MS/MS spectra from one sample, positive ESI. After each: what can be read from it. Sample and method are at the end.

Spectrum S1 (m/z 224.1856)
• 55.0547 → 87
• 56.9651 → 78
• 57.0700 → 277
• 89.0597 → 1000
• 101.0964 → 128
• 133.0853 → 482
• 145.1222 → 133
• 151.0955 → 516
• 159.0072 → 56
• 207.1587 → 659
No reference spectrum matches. Formula: undetermined. Retention 19.8 min.

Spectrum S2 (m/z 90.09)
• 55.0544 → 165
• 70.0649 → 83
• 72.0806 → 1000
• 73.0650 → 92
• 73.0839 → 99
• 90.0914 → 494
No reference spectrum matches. Formula: undetermined. Low-mass fragments fit 73.0650 C4H9O+, 72.0806 C4H10N+. Retention 19.9 min.

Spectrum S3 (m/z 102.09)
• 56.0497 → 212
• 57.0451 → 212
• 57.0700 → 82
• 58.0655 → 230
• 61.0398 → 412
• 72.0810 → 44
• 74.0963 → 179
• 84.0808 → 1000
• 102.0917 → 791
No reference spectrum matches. Formula: undetermined. Low-mass fragments fit 84.0808 C5H10N+, 74.0963 C4H12N+, 58.0655 C3H8N+, 57.0700 C4H9+, 57.0451 C2H5N2+, 56.0497 C3H6N+. Often a marker: 84.0808 (lysine or pipecolate immonium); isomers are possible. Retention 19.9 min.

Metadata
Source: Homo sapiens
Mass spectrometer: Q Exactive
Sample: clinical group: resistant hypertension patients; material: urine; method: pHILIC, Q Exactive, positive mode MS/MS; smoking: ExSmoker; extract: chloroform/methanol/water (1:3:1)
Title: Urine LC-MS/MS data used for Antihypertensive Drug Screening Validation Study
